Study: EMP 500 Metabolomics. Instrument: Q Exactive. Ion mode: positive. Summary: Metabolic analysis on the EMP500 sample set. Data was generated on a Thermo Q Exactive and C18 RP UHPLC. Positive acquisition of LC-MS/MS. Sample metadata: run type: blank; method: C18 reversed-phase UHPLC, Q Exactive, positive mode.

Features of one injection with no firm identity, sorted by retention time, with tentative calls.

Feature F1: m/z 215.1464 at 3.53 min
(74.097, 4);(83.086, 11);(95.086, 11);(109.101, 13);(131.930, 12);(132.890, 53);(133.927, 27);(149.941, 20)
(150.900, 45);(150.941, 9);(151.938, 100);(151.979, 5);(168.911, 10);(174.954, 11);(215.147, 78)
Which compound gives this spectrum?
Ion formula probably C12H23OS+. A better scan would help confirm this. Some main peaks are unassigned, so the spectrum may be mixed.

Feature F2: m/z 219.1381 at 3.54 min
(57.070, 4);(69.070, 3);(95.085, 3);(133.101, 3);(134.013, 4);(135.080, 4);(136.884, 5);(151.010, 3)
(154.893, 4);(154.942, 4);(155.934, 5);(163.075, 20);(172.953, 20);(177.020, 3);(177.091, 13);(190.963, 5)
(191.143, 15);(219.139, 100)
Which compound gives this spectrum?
The ion is C14H19O2+. A better scan would help confirm this. Estimated probability 0.94.
Assigned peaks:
- 219.139 = C14H19O2+ precursor
- 191.143 = C13H19O+
- 177.091 = C11H13O2+
- 163.075 = C10H11O2+
- 135.080 = C9H11O+
- 133.101 = C10H13+
- 95.085 = C7H11+
- 69.070 = C5H9+
- 57.070 = C4H9+

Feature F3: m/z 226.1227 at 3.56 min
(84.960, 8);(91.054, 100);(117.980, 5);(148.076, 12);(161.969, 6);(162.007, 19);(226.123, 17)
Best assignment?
Ion formula probably C15H16NO+. Estimated probability 0.64.
Assigned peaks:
- 226.123 = C15H16NO+ precursor
- 148.076 = C9H10NO+
- 91.054 = C7H7+

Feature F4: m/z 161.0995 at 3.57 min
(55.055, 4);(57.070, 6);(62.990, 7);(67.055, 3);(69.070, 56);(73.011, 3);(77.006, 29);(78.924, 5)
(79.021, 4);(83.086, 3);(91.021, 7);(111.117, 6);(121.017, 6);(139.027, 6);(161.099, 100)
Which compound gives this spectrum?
C8H17OS+; most likely C8H16OS as [M+H]+. No structure assigned. Estimated probability 0.85.
Possible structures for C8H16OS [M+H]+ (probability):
- 1-sulfinyloctane, CCCCCCCC=S=O (22%)
- 3-butyl-1-oxido-2,3,4,5-tetrahydrothiophen-1-ium, CCCCC1CC[S+]([O-])C1 (4%)
- 2,4,6-trimethylthiane 1-oxide, CC1CC(C)S(=O)C(C)C1 (4%)
- none of these (70%)
Assigned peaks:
- 161.099 = C8H17OS+ precursor
- 111.117 = C8H15+
- 91.021 = C3H7OS+
- 83.086 = C6H11+
- 79.021 = C2H7OS+
- 77.006 = C2H5OS+
- 73.011 = C3H5S+
- 69.070 = C5H9+
- 67.055 = C5H7+
- 62.990 = CH3OS+
- 57.070 = C4H9+
- 55.055 = C4H7+

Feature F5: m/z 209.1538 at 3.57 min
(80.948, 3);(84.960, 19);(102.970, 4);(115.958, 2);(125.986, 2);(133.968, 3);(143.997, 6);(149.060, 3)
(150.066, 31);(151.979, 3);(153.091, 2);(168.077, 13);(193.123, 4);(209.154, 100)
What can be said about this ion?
The ion is C13H21O2+. A better scan would help confirm this.

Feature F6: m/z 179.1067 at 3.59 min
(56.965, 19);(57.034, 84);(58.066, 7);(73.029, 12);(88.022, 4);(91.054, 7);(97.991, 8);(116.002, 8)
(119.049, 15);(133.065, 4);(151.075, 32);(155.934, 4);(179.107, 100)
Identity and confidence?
C11H15O2+; most likely C11H14O2 as [M+H]+. No structure assigned. Estimated probability 0.85.
Possible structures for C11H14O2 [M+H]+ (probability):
- 1-(4-ethoxyphenyl)propan-1-one, CCOc1ccc(C(=O)CC)cc1 (10%)
- none of these (90%)
Assigned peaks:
- 179.107 = C11H15O2+ precursor
- 151.075 = C9H11O2+
- 133.065 = C9H9O+
- 119.049 = C8H7O+
- 91.054 = C7H7+
- 73.029 = C3H5O2+
- 57.034 = C3H5O+

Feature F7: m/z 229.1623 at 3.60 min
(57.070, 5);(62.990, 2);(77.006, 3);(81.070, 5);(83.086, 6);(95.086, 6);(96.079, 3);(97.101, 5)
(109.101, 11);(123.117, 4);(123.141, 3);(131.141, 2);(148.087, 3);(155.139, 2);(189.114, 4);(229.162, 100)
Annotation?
C13H25OS+; most likely C13H24OS as [M+H]+. No structure assigned. Estimated probability 0.76.
Assigned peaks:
- 229.162 = C13H25OS+ precursor
- 123.117 = C9H15+
- 109.101 = C8H13+
- 97.101 = C7H13+
- 95.086 = C7H11+
- 83.086 = C6H11+
- 81.070 = C6H9+
- 77.006 = C2H5OS+
- 62.990 = CH3OS+
- 57.070 = C4H9+

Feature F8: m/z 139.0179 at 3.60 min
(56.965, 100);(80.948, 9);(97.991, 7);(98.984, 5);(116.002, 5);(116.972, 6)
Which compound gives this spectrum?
Likely inorganic or metal-containing ion. Estimated probability 0.80.

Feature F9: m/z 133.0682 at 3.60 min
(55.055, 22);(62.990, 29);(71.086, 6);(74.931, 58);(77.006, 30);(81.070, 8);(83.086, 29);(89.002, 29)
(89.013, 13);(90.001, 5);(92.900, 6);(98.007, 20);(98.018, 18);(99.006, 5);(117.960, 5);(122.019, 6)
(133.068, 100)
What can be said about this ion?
Ion formula probably C6H13OS+.

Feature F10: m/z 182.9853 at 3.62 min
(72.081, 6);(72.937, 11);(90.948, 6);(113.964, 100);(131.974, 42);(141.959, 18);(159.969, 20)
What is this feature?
Likely inorganic or metal-containing ion. Estimated probability 0.80.

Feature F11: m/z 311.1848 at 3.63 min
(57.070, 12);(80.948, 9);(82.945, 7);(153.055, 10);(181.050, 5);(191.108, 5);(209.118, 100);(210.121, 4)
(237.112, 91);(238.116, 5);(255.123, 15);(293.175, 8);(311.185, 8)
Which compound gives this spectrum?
C17H27O5+; most likely C17H26O5 as [M+H]+. No structure assigned. Estimated probability 0.82.
Assigned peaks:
- 311.185 = C17H27O5+ precursor
- 293.175 = C17H25O4+
- 255.123 = C13H19O5+
- 237.112 = C13H17O4+
- 209.118 = C12H17O3+
- 191.108 = C12H15O2+
- 181.050 = C9H9O4+
- 153.055 = C8H9O3+
- 57.070 = C4H9+

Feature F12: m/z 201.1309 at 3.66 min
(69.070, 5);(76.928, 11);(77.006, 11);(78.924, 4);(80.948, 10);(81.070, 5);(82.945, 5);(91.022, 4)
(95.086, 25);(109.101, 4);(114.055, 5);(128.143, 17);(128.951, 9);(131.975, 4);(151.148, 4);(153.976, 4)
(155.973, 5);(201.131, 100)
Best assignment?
Ion formula probably C11H21OS+.

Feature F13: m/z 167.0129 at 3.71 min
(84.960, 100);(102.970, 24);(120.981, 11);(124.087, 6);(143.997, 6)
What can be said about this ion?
Likely inorganic or metal-containing ion. Estimated probability 0.80.

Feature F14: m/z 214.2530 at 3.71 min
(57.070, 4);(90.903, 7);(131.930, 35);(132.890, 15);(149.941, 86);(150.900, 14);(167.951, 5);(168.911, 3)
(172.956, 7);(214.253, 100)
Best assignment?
Ion formula probably C14H32N+. Some main peaks are unassigned, so the spectrum may be mixed.

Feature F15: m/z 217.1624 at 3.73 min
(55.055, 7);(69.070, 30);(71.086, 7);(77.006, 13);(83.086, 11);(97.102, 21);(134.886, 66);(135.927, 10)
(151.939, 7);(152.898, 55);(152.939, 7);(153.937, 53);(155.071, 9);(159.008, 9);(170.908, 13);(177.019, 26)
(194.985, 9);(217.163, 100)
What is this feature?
The ion is C12H25OS+. A better scan would help confirm this.

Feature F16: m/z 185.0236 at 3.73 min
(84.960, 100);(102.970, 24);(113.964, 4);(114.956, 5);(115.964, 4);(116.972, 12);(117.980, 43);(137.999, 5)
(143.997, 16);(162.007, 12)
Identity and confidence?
Likely inorganic or metal-containing ion. Estimated probability 0.80.

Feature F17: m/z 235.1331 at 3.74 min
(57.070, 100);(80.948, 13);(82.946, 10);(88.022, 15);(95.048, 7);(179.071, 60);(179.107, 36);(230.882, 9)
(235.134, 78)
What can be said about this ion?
C14H19O3+; most likely C14H18O3 as [M+H]+. No structure assigned. Estimated probability 0.90.
Assigned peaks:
- 235.134 = C14H19O3+ precursor
- 179.107 = C11H15O2+
- 179.071 = C10H11O3+
- 95.048 = C6H7O+
- 57.070 = C4H9+

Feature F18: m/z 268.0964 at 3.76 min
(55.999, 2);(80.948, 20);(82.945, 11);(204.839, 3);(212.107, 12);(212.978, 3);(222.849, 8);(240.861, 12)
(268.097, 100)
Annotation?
Ion formula probably C16H14NO3+. A better scan would help confirm this.

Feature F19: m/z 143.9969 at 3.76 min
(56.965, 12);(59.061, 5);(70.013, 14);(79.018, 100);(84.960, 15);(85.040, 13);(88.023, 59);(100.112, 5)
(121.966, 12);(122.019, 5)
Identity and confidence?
Small ions: 79.018 C5H3O+. No confident formula. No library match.

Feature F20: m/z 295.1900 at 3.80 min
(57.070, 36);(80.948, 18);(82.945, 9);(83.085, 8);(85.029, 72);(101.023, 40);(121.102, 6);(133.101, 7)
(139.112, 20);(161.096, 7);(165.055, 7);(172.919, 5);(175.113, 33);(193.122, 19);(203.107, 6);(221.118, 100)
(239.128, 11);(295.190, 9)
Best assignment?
C17H27O4+; most likely C17H26O4 as [M+H]+. No structure assigned. Estimated probability 0.87.
Assigned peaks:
- 295.190 = C17H27O4+ precursor
- 239.128 = C13H19O4+
- 221.118 = C13H17O3+
- 193.122 = C12H17O2+
- 175.113 = C12H15O+
- 165.055 = C9H9O3+
- 161.096 = C11H13O+
- 139.112 = C9H15O+
- 133.101 = C10H13+
- 121.102 = C9H13+
- 101.023 = C4H5O3+
- 85.029 = C4H5O2+
- 83.085 = C6H11+
- 57.070 = C4H9+

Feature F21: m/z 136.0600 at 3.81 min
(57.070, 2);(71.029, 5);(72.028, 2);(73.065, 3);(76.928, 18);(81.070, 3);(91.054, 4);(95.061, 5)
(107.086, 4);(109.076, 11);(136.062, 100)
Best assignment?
Small ions: 73.065 C4H9O+, 57.070 C4H9+. No confident formula. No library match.

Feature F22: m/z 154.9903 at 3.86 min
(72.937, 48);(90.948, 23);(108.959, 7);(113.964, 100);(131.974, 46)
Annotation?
Likely inorganic or metal-containing ion. Estimated probability 0.80.

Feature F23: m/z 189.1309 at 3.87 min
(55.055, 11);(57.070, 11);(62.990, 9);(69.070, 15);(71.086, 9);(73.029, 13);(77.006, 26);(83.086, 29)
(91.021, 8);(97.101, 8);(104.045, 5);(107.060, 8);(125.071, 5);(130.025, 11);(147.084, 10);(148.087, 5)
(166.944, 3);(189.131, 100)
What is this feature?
C10H21OS+; most likely C10H20OS as [M+H]+. No structure assigned. Estimated probability 0.90.
Assigned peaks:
- 189.131 = C10H21OS+ precursor
- 147.084 = C7H15OS+
- 97.101 = C7H13+
- 91.021 = C3H7OS+
- 83.086 = C6H11+
- 77.006 = C2H5OS+
- 71.086 = C5H11+
- 69.070 = C5H9+
- 62.990 = CH3OS+
- 57.070 = C4H9+
- 55.055 = C4H7+

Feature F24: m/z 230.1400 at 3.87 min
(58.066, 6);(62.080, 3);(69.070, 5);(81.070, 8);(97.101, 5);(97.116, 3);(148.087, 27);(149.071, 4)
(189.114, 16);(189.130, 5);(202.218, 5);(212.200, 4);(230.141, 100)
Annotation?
The ion is C12H16N5+. A better scan would help confirm this. Estimated probability 0.97.
Assigned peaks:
- 230.141 = C12H16N5+ precursor
- 189.114 = C10H13N4+
- 148.087 = C8H10N3+
- 97.101 = C7H13+
- 81.070 = C6H9+
- 69.070 = C5H9+
- 58.066 = C3H8N+

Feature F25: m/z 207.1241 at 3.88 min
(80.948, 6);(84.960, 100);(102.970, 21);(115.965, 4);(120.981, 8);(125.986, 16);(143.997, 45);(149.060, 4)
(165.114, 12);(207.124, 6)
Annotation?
Ion formula probably C10H15N4O+. This spectrum alone may not be enough to confirm it. Some main peaks are unassigned, so the spectrum may be mixed.
